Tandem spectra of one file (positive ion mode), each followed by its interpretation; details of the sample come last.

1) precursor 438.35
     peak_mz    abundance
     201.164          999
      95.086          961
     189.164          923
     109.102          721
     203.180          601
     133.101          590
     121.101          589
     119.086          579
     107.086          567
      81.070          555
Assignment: Small ions: 133.101 C10H13+, 119.086 C9H11+, 109.102 C8H13+, 107.086 C8H11+, 95.086 C7H11+, 81.070 C6H9+. tR 7.3 min.

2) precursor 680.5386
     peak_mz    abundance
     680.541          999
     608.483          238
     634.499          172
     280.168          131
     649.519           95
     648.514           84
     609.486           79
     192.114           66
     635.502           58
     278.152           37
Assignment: Unknown. tR 7.3 min.

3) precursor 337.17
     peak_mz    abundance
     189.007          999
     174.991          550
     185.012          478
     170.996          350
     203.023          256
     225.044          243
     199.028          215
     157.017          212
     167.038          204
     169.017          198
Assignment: Reads as nickel adduct ion (NiC15H35O2S+). tR 7.3 min.

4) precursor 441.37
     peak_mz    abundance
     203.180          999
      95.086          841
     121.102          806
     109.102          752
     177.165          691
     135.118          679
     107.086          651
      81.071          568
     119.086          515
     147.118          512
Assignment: Small ions: 147.118 C11H15+, 119.086 C9H11+, 109.102 C8H13+, 107.086 C8H11+, 95.086 C7H11+. tR 7.4 min.

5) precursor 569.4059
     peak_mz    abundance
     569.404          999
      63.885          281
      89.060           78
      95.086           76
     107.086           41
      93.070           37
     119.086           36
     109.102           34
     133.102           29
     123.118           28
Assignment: Small ions: 133.102 C10H13+, 119.086 C9H11+, 109.102 C8H13+, 107.086 C8H11+, 95.086 C7H11+, 93.070 C7H9+, 89.060 C4H9O2+. Often a marker: 89.060 (polyethylene glycol unit); isomers are possible. tR 7.4 min.

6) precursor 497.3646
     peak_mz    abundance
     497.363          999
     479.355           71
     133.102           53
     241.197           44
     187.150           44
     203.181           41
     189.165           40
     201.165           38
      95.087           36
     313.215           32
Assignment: Small ions: 133.102 C10H13+. tR 7.4 min.

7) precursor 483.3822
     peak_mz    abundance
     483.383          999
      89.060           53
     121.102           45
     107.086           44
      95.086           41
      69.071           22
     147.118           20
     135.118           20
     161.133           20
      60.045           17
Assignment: Small ions: 161.133 C12H17+, 147.118 C11H15+, 107.086 C8H11+, 95.086 C7H11+, 89.060 C4H9O2+, 69.071 C5H9+, 60.045 C2H6NO+. Often a marker: 89.060 (polyethylene glycol unit); isomers are possible. tR 7.4 min.

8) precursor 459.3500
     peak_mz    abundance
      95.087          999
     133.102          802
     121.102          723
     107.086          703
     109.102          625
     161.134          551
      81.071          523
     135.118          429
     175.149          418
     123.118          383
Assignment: Small ions: 133.102 C10H13+, 123.118 C9H15+. tR 7.4 min.

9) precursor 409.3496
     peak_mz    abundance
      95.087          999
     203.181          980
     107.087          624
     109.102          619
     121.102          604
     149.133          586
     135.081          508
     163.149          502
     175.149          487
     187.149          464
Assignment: Small ions: 163.149 C12H19+, 149.133 C11H17+, 135.081 C9H11O+. tR 7.4 min.

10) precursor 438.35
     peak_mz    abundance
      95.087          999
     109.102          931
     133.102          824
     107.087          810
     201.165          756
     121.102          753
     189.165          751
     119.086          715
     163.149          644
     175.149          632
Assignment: Small ions: 133.102 C10H13+. tR 7.4 min.

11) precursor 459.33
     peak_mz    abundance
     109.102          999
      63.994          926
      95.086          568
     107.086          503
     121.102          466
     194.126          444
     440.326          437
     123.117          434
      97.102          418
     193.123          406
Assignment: Small ions: 123.117 C9H15+, 109.102 C8H13+, 107.086 C8H11+, 97.102 C7H13+, 95.086 C7H11+. tR 7.4 min.

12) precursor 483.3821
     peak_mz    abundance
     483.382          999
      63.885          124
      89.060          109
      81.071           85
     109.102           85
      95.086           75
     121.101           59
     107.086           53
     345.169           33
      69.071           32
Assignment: Small ions: 109.102 C8H13+, 107.086 C8H11+, 95.086 C7H11+, 89.060 C4H9O2+, 81.071 C6H9+, 69.071 C5H9+. Often a marker: 89.060 (polyethylene glycol unit); isomers are possible. tR 7.4 min.

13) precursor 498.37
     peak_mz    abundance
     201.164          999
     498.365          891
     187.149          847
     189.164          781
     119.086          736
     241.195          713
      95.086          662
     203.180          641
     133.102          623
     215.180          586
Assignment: Small ions: 133.102 C10H13+, 119.086 C9H11+, 95.086 C7H11+. tR 7.4 min.

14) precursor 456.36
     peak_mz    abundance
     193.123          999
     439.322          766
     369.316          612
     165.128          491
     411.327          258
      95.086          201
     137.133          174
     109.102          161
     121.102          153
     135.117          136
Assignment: Small ions: 165.128 C11H17O+, 137.133 C10H17+, 109.102 C8H13+, 95.086 C7H11+. tR 7.4 min.

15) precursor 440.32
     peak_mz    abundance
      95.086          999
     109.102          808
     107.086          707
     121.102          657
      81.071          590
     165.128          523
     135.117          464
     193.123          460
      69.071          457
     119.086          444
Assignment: Small ions: 165.128 C11H17O+, 119.086 C9H11+, 109.102 C8H13+, 107.086 C8H11+, 95.086 C7H11+, 81.071 C6H9+. tR 7.4 min.

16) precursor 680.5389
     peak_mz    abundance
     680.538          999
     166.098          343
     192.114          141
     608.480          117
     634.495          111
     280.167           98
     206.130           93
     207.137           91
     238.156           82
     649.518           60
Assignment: Small ions: 166.098 C8H12N3O+. tR 7.5 min.

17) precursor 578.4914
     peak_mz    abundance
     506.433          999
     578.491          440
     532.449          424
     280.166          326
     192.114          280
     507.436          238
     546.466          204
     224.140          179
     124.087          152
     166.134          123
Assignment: Small ions: 166.134 C9H16N3+, 124.087 C6H10N3+. tR 7.5 min.

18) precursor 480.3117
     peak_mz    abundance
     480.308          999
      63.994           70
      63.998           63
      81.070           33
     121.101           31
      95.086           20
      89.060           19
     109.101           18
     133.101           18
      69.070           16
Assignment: Small ions: 133.101 C10H13+, 109.101 C8H13+, 95.086 C7H11+, 89.060 C4H9O2+, 81.070 C6H9+, 69.070 C5H9+. Often a marker: 89.060 (polyethylene glycol unit); isomers are possible. tR 7.5 min.

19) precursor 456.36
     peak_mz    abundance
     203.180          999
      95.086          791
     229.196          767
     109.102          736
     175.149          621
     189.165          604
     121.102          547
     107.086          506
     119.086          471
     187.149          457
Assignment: Small ions: 119.086 C9H11+, 109.102 C8H13+, 107.086 C8H11+, 95.086 C7H11+. tR 7.5 min.

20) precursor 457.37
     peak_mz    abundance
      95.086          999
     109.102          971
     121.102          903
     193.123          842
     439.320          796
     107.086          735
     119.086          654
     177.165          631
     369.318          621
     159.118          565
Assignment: Small ions: 159.118 C12H15+, 119.086 C9H11+, 109.102 C8H13+, 107.086 C8H11+, 95.086 C7H11+. tR 7.5 min.

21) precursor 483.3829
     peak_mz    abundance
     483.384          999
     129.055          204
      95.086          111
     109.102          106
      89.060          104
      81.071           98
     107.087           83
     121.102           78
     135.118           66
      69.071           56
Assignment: Small ions: 129.055 C6H9O3+, 89.060 C4H9O2+, 81.071 C6H9+. Often a marker: 89.060 (polyethylene glycol unit); isomers are possible. tR 7.5 min.

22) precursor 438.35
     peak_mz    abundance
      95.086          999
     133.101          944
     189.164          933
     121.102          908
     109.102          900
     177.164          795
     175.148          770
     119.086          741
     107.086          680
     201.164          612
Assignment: Small ions: 133.101 C10H13+, 119.086 C9H11+, 109.102 C8H13+, 107.086 C8H11+, 95.086 C7H11+. tR 7.5 min.

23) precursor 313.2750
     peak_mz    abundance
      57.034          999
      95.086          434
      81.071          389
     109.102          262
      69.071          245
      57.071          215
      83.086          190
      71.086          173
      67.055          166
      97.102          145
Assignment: Small ions: 109.102 C8H13+, 97.102 C7H13+, 95.086 C7H11+, 83.086 C6H11+, 81.071 C6H9+, 71.086 C5H11+, 69.071 C5H9+, 67.055 C5H7+. tR 7.5 min.

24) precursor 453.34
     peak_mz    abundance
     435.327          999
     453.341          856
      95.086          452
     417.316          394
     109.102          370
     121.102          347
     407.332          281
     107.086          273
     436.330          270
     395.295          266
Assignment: Small ions: 109.102 C8H13+, 107.086 C8H11+, 95.086 C7H11+. tR 7.5 min.

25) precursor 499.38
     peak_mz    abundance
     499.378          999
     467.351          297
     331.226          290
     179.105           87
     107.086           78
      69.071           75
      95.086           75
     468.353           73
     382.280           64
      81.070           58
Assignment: Small ions: 107.086 C8H11+, 95.086 C7H11+, 81.070 C6H9+, 69.071 C5H9+. tR 7.5 min.

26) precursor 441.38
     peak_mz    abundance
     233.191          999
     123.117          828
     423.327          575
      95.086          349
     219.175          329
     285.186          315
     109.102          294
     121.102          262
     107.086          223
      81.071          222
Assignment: Small ions: 123.117 C9H15+, 109.102 C8H13+, 107.086 C8H11+, 95.086 C7H11+, 81.071 C6H9+. tR 7.5 min.

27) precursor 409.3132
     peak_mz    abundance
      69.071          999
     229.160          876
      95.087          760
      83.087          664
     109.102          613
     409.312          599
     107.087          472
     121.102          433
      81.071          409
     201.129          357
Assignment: Unassigned. tR 7.5 min.

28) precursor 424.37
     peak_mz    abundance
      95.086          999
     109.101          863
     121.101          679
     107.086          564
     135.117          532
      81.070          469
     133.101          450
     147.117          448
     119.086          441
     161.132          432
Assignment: Small ions: 161.132 C12H17+, 147.117 C11H15+, 133.101 C10H13+, 119.086 C9H11+, 109.101 C8H13+, 107.086 C8H11+, 95.086 C7H11+, 81.070 C6H9+. tR 7.6 min.

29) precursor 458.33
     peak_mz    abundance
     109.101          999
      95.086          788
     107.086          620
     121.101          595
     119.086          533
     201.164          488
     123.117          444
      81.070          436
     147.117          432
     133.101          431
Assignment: Small ions: 147.117 C11H15+, 133.101 C10H13+, 123.117 C9H15+, 119.086 C9H11+, 109.101 C8H13+, 107.086 C8H11+, 95.086 C7H11+, 81.070 C6H9+. tR 7.6 min.

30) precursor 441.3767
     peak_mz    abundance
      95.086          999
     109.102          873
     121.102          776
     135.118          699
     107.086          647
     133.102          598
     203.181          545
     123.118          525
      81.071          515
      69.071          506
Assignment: Small ions: 133.102 C10H13+, 123.118 C9H15+, 109.102 C8H13+, 107.086 C8H11+, 95.086 C7H11+. tR 7.6 min.

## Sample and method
Source: Euphorbiaceae
Instrument: Q-Exactive Plus
Preparation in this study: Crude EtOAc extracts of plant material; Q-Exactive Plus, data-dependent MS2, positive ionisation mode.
Setting: New Caledonia
Material: plant crude extract
Extract: ethyl acetate
Method: Q-Exactive Plus, ddMS2, positive mode
Study: New Caledonian Euphorbiaceae part1
